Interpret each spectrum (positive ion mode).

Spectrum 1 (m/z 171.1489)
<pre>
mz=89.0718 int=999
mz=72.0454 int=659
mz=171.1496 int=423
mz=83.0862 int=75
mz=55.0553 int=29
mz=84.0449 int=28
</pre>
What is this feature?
Fragments with one fitting formula: 89.0718 C3H9N2O+, 83.0862 C6H11+, 72.0454 C3H6NO+. Eluted at 4.5 min.

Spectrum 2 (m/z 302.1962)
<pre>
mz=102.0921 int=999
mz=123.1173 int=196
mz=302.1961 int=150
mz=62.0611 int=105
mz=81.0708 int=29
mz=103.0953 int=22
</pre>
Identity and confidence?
Fragments with one fitting formula: 123.1173 C9H15+, 102.0921 C5H12NO+, 62.0611 C2H8NO+. Eluted at 4.3 min.

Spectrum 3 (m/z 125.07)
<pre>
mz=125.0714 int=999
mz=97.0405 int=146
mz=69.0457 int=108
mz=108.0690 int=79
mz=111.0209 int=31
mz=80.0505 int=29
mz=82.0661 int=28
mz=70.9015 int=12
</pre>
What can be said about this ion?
Fragments with one fitting formula: 97.0405 C4H5N2O+, 82.0661 C5H8N+, 80.0505 C5H6N+, 69.0457 C3H5N2+. Eluted at 4.6 min.

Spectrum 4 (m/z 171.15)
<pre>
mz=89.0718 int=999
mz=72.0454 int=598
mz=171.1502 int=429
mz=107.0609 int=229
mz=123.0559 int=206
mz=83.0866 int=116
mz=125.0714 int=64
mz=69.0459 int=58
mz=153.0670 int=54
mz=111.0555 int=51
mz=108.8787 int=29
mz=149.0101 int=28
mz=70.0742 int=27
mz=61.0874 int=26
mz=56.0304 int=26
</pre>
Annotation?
Fragments with one fitting formula: 89.0718 C3H9N2O+, 83.0866 C6H11+, 72.0454 C3H6NO+, 69.0459 C3H5N2+. Eluted at 5.2 min.

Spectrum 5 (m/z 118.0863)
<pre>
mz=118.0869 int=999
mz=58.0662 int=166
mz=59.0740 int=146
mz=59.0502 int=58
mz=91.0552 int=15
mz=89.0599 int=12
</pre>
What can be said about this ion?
Fragments with one fitting formula: 89.0599 C4H9O2+, 59.0502 C3H7O+, 58.0662 C3H8N+. Eluted at 4.9 min.

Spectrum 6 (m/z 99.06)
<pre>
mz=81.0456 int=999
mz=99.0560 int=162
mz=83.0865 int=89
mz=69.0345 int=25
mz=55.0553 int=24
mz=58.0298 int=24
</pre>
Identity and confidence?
No confident match or formula. Eluted at 4.3 min.

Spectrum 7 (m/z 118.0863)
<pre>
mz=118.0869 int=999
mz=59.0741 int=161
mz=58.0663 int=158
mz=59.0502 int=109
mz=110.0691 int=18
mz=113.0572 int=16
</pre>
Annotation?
Fragments with one fitting formula: 59.0502 C3H7O+, 58.0663 C3H8N+. Eluted at 4.4 min.

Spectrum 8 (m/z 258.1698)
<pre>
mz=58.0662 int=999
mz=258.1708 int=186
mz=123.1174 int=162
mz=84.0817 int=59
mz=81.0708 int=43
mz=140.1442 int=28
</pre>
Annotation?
Fragments with one fitting formula: 123.1174 C9H15+, 84.0817 C5H10N+, 58.0662 C3H8N+. Eluted at 4.9 min.

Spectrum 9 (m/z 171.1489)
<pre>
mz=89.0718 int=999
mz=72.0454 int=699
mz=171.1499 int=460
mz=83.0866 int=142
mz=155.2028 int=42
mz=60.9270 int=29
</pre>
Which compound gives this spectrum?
Fragments with one fitting formula: 89.0718 C3H9N2O+, 83.0866 C6H11+, 72.0454 C3H6NO+. Eluted at 4.7 min.

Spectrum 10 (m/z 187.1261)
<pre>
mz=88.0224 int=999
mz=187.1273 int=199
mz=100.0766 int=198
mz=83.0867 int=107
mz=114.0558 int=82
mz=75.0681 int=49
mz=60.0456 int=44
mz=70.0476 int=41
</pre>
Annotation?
Fragments with one fitting formula: 83.0867 C6H11+. Eluted at 5.1 min.

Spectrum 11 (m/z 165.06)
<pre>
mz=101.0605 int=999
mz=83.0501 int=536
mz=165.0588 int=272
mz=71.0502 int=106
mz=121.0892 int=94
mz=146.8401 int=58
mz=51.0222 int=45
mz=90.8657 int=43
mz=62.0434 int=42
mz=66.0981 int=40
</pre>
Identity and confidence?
Fragments with one fitting formula: 101.0605 C5H9O2+, 71.0502 C4H7O+. Eluted at 5.2 min.

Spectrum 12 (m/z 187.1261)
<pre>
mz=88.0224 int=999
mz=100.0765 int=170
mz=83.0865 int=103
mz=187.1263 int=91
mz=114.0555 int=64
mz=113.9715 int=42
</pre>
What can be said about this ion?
Fragments with one fitting formula: 83.0865 C6H11+. Eluted at 4.9 min.

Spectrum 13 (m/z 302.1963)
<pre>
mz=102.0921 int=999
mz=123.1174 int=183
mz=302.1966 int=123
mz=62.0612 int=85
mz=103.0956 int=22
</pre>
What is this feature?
Fragments with one fitting formula: 123.1174 C9H15+, 102.0921 C5H12NO+, 62.0612 C2H8NO+. Eluted at 4.7 min.

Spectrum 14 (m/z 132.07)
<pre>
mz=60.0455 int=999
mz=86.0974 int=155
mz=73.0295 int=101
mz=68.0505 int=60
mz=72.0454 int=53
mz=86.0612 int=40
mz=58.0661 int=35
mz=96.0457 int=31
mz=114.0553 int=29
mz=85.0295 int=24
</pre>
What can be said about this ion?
Unassigned. Eluted at 5.3 min.

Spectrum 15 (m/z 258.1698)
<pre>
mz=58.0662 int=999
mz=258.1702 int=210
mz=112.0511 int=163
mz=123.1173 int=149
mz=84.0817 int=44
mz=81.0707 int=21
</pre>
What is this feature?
Fragments with one fitting formula: 123.1173 C9H15+, 58.0662 C3H8N+. Eluted at 4.8 min.

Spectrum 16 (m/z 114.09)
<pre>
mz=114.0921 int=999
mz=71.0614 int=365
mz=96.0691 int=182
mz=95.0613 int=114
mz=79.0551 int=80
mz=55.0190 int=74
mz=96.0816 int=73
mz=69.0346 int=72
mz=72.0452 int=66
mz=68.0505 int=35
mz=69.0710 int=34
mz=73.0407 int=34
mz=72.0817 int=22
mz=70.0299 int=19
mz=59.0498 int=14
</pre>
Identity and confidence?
Fragments with one fitting formula: 72.0817 C4H10N+, 71.0614 C3H7N2+, 68.0505 C4H6N+. Eluted at 5.1 min.

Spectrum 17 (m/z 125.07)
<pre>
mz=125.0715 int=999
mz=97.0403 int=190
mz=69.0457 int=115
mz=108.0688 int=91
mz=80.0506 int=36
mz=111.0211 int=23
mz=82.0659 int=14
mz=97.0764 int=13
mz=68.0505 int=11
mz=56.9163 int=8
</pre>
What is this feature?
Fragments with one fitting formula: 97.0764 C5H9N2+, 97.0403 C4H5N2O+, 82.0659 C5H8N+, 69.0457 C3H5N2+, 68.0505 C4H6N+. Eluted at 4.4 min.

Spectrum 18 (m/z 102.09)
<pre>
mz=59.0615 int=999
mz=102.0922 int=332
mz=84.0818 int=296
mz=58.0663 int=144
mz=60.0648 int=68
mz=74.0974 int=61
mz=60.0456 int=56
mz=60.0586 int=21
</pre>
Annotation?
Fragments with one fitting formula: 59.0615 C2H7N2+, 58.0663 C3H8N+. Eluted at 5.1 min.

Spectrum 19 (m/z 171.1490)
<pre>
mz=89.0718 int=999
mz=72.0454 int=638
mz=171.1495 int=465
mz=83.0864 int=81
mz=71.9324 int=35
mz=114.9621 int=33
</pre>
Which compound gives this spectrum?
Fragments with one fitting formula: 89.0718 C3H9N2O+, 83.0864 C6H11+, 72.0454 C3H6NO+. Eluted at 4.8 min.

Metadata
Source: Microbacterium_sp
Mass spectrometer: Q Exactive
Preparation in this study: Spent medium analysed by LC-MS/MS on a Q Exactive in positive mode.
Method: Q Exactive, positive mode, LC-MS/MS
Material: spent medium
Strain: URHA0036
Treatment: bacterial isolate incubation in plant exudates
Dataset: Avena isolates exudates uptake
